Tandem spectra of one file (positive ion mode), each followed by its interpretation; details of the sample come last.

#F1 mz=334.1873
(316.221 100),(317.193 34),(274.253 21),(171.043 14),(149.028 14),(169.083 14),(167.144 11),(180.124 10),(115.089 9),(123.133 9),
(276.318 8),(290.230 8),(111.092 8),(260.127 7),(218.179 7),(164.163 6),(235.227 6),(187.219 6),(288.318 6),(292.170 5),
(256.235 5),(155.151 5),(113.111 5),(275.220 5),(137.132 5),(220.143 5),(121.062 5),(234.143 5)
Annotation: Small ions: 167.144 C11H19O+, 111.092 C6H11N2+. No formula scored well. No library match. Retention time: 32.0 min.

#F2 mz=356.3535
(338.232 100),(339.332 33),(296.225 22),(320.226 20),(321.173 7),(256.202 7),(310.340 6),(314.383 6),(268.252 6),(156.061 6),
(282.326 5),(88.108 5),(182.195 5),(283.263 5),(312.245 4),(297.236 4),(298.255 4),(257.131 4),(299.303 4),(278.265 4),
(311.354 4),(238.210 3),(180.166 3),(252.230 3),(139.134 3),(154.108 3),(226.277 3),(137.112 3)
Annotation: Tentative composition C22H46NO2+. Some main peaks are unassigned, so the spectrum may be mixed. Retention time: 32.0 min.

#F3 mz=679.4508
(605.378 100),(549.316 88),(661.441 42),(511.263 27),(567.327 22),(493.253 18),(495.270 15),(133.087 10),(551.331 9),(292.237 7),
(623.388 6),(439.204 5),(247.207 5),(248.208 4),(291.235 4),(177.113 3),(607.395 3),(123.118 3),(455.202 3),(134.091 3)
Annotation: Neutral losses: H2O to 661.441. Small ions: 133.087 C6H13O3+. Ranked ion formulas (unconfirmed): C32H63N4O11+, score 0.24. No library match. Retention time: 32.0 min.

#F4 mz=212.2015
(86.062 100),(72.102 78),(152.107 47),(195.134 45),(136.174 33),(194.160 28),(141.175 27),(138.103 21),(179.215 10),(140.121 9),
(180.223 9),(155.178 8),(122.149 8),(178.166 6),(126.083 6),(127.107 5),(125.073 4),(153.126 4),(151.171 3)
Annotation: Tentative composition C13H26NO+. Some main peaks are unassigned, so the spectrum may be mixed. Retention time: 32.0 min.

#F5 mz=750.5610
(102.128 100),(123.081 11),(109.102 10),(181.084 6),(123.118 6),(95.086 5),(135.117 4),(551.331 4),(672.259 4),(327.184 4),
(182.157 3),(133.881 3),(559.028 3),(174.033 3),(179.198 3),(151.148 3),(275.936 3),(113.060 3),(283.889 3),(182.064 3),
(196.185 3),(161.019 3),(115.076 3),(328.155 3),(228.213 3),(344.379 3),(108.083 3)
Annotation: Small ions: 123.118 C9H15+, 123.081 C8H11O+, 109.102 C8H13+, 102.128 C6H16N+, 95.086 C7H11+. No formula scored well. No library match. Retention time: 32.0 min.

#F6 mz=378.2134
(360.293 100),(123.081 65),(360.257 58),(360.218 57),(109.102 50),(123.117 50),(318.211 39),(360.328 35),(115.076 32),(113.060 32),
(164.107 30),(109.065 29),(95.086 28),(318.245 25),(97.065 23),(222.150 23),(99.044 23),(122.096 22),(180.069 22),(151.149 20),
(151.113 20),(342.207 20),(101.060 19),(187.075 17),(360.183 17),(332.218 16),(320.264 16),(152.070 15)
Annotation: Tentative composition C17H32NO8+. The call may need more than this one scan. Retention time: 32.0 min.

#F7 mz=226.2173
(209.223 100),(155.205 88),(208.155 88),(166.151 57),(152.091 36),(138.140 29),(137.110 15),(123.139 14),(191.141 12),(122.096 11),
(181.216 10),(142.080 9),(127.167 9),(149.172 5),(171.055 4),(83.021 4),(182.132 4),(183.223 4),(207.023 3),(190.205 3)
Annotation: Tentative composition C14H28NO+. This scan alone may not settle the call. Some main peaks are unassigned, so the spectrum may be mixed. Retention time: 32.1 min.

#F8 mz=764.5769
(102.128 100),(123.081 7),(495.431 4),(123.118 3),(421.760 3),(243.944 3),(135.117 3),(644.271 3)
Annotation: Small ions: 123.081 C8H11O+, 102.128 C6H16N+. No formula scored well. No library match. Retention time: 32.1 min.

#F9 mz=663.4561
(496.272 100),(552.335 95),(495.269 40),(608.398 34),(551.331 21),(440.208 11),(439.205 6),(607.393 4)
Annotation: Assigned ions: 551.331 C34H48O4P+, 495.269 C30H40O4P+. [M+H]+ of C42H63O4P, probably Tris(2,4-di-tert-butylphenyl)phosphate, CC(C)(C)c1ccc(OP(=O)(Oc2ccc(C(C)(C)C)cc2C(C)(C)C)Oc2ccc(C(C)(C)C)cc2C(C)(C)C)c(C(C)(C)C)c1. Retention time: 32.1 min.

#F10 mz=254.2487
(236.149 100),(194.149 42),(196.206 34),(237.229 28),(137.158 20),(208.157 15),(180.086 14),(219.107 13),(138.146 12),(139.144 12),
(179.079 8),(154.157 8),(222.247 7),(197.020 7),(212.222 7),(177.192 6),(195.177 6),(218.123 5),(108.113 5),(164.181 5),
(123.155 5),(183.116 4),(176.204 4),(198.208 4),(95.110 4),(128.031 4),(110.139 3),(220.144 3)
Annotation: Tentative composition C16H32NO+. Some main peaks are unassigned, so the spectrum may be mixed. Retention time: 32.1 min.

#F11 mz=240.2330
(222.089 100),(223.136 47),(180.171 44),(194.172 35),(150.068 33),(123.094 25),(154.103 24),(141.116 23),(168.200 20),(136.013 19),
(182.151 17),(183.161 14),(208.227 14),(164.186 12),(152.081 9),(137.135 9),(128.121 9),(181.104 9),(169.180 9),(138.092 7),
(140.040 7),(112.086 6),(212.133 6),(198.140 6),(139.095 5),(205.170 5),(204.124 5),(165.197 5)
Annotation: Tentative composition C15H30NO+. This scan alone may not settle the call. Some main peaks are unassigned, so the spectrum may be mixed. Retention time: 32.1 min.

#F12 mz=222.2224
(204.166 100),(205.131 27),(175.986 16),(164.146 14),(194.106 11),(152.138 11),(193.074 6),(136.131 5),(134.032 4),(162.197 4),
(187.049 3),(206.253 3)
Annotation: Tentative composition C15H28N+. This scan alone may not settle the call. Some main peaks are unassigned, so the spectrum may be mixed. Retention time: 32.1 min.

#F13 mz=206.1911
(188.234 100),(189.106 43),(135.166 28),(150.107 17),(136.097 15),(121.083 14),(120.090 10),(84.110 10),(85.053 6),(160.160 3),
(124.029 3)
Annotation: Tentative composition C14H24N+. Some main peaks are unassigned, so the spectrum may be mixed. Retention time: 32.1 min.

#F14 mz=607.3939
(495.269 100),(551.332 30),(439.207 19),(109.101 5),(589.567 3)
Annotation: Neutral losses: C4H8 to 551.332. Fragment formulas: 551.332 C34H48O4P+, 495.269 C30H40O4P+, 439.207 C26H32O4P+, 109.101 C8H13+. Ion C38H56O4P+, likely [M+H]+ of C38H55O4P; structure open. Retention time: 32.1 min.
Candidates for C38H55O4P [M+H]+, with the chance of each: 16% CC(C)(C)c1ccc(OP(=O)(Oc2ccc(C(C)(C)C)cc2C(C)(C)C)Oc2ccc(C(C)(C)C)cc2C(C)(C)C)cc1 (in silico); 4% (2-tert-butylphenyl) bis(2,4-ditert-butylphenyl) phosphate, CC(C)(C)c1ccc(OP(=O)(Oc2ccccc2C(C)(C)C)Oc2ccc(C(C)(C)C)cc2C(C)(C)C)c(C(C)(C)C)c1; 80% other

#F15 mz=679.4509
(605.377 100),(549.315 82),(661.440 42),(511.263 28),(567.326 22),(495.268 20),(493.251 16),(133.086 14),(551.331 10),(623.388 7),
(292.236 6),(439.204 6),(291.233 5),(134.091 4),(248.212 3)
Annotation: Neutral losses: H2O to 661.440. Small ions: 133.086 C6H13O3+. Ranked ion formulas (unconfirmed): C44H59N2O4+, score 0.27. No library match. Retention time: 32.2 min.

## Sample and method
Organism or sample type: Homo sapiens
Instrument: LTQ Orbitrap Velos
Treatment: SARS-CoV-2 infection (USA-WA1/2020)
Strain: HEK293T-ACE2
Time: 24 h
Material: cells
Study: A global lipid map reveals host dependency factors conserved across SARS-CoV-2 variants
